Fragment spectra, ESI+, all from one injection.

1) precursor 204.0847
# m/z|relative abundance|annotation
68.0486|0.12|C4H6N+
70.0635|0.06|C4H8N+
82.0635|0.06|C5H8N+
84.0427|0.99|C4H6NO+
84.0791|0.10|C5H10N+
94.0633|0.28|C6H8N+
96.0418|0.12|
97.0268|0.04|C5H5O2+
98.0582|0.08|C5H8NO+
100.0182|0.08|
110.0580|0.06|C6H8NO+ loss of C2H6O4
112.0737|0.45|C6H10NO+ loss of C2H4O4
114.0532|1.00|C5H8NO2+ loss of C3H6O3
115.0549|0.04|
116.0678|0.08|
122.0571|0.09|
128.0672|0.05|
130.0472|0.35|
138.0510|0.07|
140.0687|0.44|C7H10NO2+ loss of CH2O2 + H2O
142.0472|0.44|C6H8NO3+ loss of C2H6O2
168.0621|0.15|
186.0737|0.73|C8H12NO4+ loss of H2O
187.0755|0.05|
Result: Tentatively 1-(2,3-dihydroxypropyl)-5-oxopyrrolidine-2-carboxylic acid, O=C(O)C1CCC(=O)N1CC(O)CO (C8H13NO5, [M+H]+). Class: Carboxylic acids and derivatives. Confidence 0.52. It comes off at 0.3 min.
Possible structures for C8H13NO5 [M+H]+ (probability): 1-(2,3-dihydroxypropyl)-5-oxopyrrolidine-2-carboxylic acid, O=C(O)C1CCC(=O)N1CC(O)CO 0.52 | 3-hydroxy-2-(4-hydroxy-2-oxopyrrolidin-1-yl)butanoic acid, CC(O)C(C(=O)O)N1CC(O)CC1=O 0.04 | O=C(O)CN1C(=O)CCC1C(O)CO (in silico) 0.03 | other 0.41

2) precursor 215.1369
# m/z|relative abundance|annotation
70.0633|0.25|C4H8N+
71.0673|0.06|
72.0799|0.27|C4H10N+
84.9599|0.06|
86.0955|0.04|C5H12N+
109.0732|0.05|
116.0683|1.00|C5H10NO2+ loss of C5H9NO
120.0800|0.08|C8H10N+ loss of C2H9NO3
145.0712|0.04|
198.0689|0.06|
Result: [M+H]+ of C10H18N2O3; probably Valylproline, CC(C)C(N)C(=O)N1CCCC1C(=O)O or a near isomer. Class: Carboxylic acids and derivatives. Confidence 0.75. It comes off at 0.5 min.
Possible structures for C10H18N2O3 [M+H]+ (probability): Valylproline, CC(C)C(N)C(=O)N1CCCC1C(=O)O 0.75 | other 0.25

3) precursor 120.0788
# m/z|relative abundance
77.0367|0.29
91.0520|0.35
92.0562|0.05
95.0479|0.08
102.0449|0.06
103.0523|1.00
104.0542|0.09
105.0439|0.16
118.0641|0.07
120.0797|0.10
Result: Neutral losses: NH3 to 103.0523. Low-mass fragments fit 118.0641 C8H8N+. No confident formula. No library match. It comes off at 0.5 min.

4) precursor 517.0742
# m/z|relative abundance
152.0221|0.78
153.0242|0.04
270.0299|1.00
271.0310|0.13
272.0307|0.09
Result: Tentative composition C16H20F2N6NaO6S2+. Class: Nucleoside and nucleotide analogues. Confidence 0.90. It comes off at 0.6 min.

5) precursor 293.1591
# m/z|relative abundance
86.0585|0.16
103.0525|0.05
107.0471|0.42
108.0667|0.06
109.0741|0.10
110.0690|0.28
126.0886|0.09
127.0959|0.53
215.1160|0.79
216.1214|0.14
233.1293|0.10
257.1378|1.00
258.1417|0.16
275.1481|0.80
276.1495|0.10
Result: Neutral losses: H2O to 275.1481. Candidate ion formulas, none certain: C14H21N4O3+, score 0.71. The first would be C14H20N4O3 as [M+H]+. Assuming C14H21N4O3+: assigned ions: 275.1481 C14H19N4O2+, 257.1378 C14H17N4O+, 215.1160 C13H15N2O+, 127.0959 C5H11N4+, 110.0690 C5H8N3+, 109.0741 C6H9N2+, 107.0471 C7H7O+, 103.0525 C8H7+, 86.0585 C4H8NO+. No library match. It comes off at 0.7 min.

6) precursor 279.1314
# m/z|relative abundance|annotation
70.0651|0.10|C4H8N+
91.0521|0.17|C7H7+
110.0692|0.05|
116.0684|0.32|C5H10NO2+
118.0617|0.10|
119.0452|0.24|
131.0562|0.04|
136.0733|1.00|C8H10NO+
137.0560|0.20|
149.0203|0.06|
156.0753|0.05|
156.1007|0.05|C8H14NO2+
160.0720|0.07|
190.1198|0.05|C12H16NO+ loss of C2H3NO3
191.0748|0.05|
195.1091|0.08|
214.1376|0.06|
236.1243|0.07|C13H18NO3+ loss of HNCO
Result: [M+H]+ of C14H18N2O4; probably tyrosyl-proline, NC(Cc1ccc(O)cc1)C(=O)N1CCCC1C(=O)O or a near isomer. Class: Carboxylic acids and derivatives. Confidence 0.90. It comes off at 0.7 min.
Possible structures for C14H18N2O4 [M+H]+ (probability): tyrosyl-proline, NC(Cc1ccc(O)cc1)C(=O)N1CCCC1C(=O)O 0.90 | other 0.10

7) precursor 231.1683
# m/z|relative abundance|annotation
69.0692|0.05|C5H9+
70.0639|0.39|C4H8N+
72.0789|0.24|
84.0429|0.11|C4H6NO+
86.0943|1.00|
87.0967|0.08|
116.0688|0.96|C5H10NO2+
117.0724|0.06|
132.0996|0.06|C6H14NO2+ loss of C5H9NO
155.0807|0.04|
175.0388|0.05|
Result: Ion C11H23N2O3+, likely [M+H]+ of C11H22N2O3; structure open. Class: Carboxylic acids and derivatives. A better scan would help confirm this. Confidence 0.92. It comes off at 0.8 min.

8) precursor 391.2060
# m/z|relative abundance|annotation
86.0949|0.07|C5H12N+
99.0635|0.04|
116.0673|0.12|
128.1064|0.05|C7H14NO+
132.0815|0.06|
136.0735|0.11|C8H10NO+
146.0595|0.04|
150.0885|0.16|
159.0851|0.04|
164.1053|0.24|C10H14NO+
165.1160|0.05|
178.1178|0.05|
182.1134|0.05|
184.0937|0.08|C9H14NO3+
194.0822|0.05|
194.1096|0.05|
196.1331|0.04|
212.1259|0.22|C11H18NO3+
216.1194|0.17|C10H18NO4+
230.1365|1.00|C11H20NO4+
231.1400|0.13|
258.1038|0.05|
304.1068|0.04|
307.1618|0.25|C16H23N2O4+ loss of CH8O4
308.1678|0.06|
309.1779|0.25|C16H25N2O4+ loss of CH6O4
339.1902|0.09|
355.1840|0.27|C17H27N2O6+ loss of 2 H2O
356.1852|0.04|
357.2001|0.11|
Result: Ion C17H31N2O8+, likely [M+H]+ of C17H30N2O8; structure open. Class: Carboxylic acids and derivatives. Confidence 0.90. It comes off at 0.9 min.
Possible structures for C17H30N2O8 [M+H]+ (probability): CC(C)CC(NCC(=O)C(O)C(O)C(O)CO)C(=O)N1CCCC1C(=O)O (in silico) 0.17 | CCC(C)C(NCC(=O)C(O)C(O)C(O)CO)C(=O)N1CCCC1C(=O)O (in silico) 0.03 | other 0.80

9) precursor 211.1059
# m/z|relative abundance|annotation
80.0489|0.14|C5H6N+
108.0434|0.06|C6H6NO+
120.0782|0.18|
122.0214|1.00|C6H4NO2+ loss of C4H11NO
122.0946|0.23|C8H12N+ loss of C2H3NO3
123.0252|0.05|
140.0309|0.04|
148.0770|0.15|
150.0906|0.04|C9H12NO+ loss of CH3NO2
152.0327|0.22|C7H6NO3+ loss of C3H9N
Result: Ion C10H15N2O3+, likely [M+H]+ of C10H14N2O3; structure open. Confidence 0.77. It comes off at 1.1 min.

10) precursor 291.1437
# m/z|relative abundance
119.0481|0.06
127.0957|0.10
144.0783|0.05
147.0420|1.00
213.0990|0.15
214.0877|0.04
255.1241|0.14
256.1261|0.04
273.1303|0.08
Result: Low-mass fragments fit 127.0957 C5H11N4+. Candidate ion formulas, none certain: C14H19N4O3+, score 0.44. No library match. It comes off at 1.5 min.

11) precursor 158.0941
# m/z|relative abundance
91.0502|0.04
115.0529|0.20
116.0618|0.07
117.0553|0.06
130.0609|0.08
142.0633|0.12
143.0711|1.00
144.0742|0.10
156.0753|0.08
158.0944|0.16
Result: Low-mass fragments fit 142.0633 C10H8N+, 115.0529 C9H7+. No confident formula. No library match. It comes off at 1.6 min.

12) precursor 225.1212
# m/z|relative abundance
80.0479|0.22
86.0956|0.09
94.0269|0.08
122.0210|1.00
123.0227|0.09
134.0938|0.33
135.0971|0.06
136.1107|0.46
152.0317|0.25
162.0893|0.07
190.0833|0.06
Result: Ion C11H17N2O3+, likely [M+H]+ of C11H16N2O3; structure open. It comes off at 2.1 min.

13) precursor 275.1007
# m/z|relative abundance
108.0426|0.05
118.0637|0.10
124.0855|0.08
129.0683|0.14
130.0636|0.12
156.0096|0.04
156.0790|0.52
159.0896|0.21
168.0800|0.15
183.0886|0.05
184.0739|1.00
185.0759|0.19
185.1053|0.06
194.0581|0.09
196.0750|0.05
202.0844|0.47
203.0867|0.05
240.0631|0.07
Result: Candidate ion formulas, none certain: C14H15N2O4+, score 0.81. The first would be C14H14N2O4 as [M+H]+. Assuming C14H15N2O4+: fragments: 240.0631 C14H10NO3+, 202.0844 C12H12NO2+, 194.0581 C13H8NO+, 185.1053 C12H13N2+, 184.0739 C12H10NO+, 183.0886 C12H11N2+, 168.0800 C12H10N+, 159.0896 C10H11N2+, 156.0790 C11H10N+, 130.0636 C9H8N+, 129.0683 C10H9+, 118.0637 C8H8N+, 108.0426 C6H6NO+. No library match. It comes off at 2.5 min.

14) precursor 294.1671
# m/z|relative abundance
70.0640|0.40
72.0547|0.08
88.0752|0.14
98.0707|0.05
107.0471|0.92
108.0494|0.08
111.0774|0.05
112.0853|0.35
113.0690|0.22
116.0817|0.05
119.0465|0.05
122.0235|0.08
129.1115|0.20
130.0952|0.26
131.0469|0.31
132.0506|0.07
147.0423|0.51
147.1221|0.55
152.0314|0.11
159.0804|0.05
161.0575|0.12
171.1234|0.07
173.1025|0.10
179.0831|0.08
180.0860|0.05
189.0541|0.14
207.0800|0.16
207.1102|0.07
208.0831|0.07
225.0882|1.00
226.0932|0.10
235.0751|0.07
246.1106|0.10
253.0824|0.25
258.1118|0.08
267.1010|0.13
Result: Low-mass fragments fit 147.1221 C5H15N4O+, 130.0952 C5H12N3O+, 129.1115 C5H13N4+, 113.0690 C5H9N2O+, 112.0853 C5H10N3+, 88.0752 C4H10NO+, 70.0640 C4H8N+. Often a marker: 70.0640 (proline immonium); isomers are possible. No confident formula. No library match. It comes off at 2.6 min.

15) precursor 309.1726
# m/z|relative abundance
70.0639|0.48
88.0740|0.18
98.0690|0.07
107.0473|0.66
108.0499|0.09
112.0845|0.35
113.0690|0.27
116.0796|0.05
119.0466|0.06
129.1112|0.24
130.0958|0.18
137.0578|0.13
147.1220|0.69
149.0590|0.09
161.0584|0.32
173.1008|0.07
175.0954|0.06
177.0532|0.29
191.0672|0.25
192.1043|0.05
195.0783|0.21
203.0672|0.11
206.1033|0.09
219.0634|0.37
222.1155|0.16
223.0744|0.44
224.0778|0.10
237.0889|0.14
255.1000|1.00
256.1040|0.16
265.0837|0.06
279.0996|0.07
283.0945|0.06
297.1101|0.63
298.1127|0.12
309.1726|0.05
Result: Reads as metal adduct ion. Confidence 0.55. It comes off at 2.7 min.

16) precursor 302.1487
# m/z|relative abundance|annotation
70.0650|0.05|C4H8N+
114.0536|0.10|C5H8NO2+
116.0695|0.05|C5H10NO2+
130.0619|0.12|
132.0786|0.45|C9H10N+
133.0822|0.05|
142.0635|0.10|C10H8N+
144.0792|0.13|C10H10N+
159.0899|1.00|C10H11N2+
160.0934|0.08|
170.0571|0.20|C11H8NO+
285.1219|0.05|C16H17N2O3+ loss of NH3
Result: [M+H]+ of C16H19N3O3; probably trp-pro, NC(Cc1c[nH]c2ccccc12)C(=O)N1CCCC1C(=O)O or a near isomer. Class: Carboxylic acids and derivatives. Confidence 0.85. It comes off at 2.7 min.
Possible structures for C16H19N3O3 [M+H]+ (probability): trp-pro, NC(Cc1c[nH]c2ccccc12)C(=O)N1CCCC1C(=O)O 0.85 | other 0.15

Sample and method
Organism: Homo sapiens
Instrument: maXis
Preparation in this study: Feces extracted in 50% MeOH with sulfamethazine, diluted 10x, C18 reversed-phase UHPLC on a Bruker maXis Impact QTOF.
Sample: clinical group: HIV infection with opioid and methamphetamine addiction; material: feces; extract: 50% methanol; treatment: no buffer; method: C18 RP-UHPLC, Bruker maXis Impact
Project: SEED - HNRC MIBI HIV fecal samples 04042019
Keywords: CMI, SEED, HIV, fecal, Human
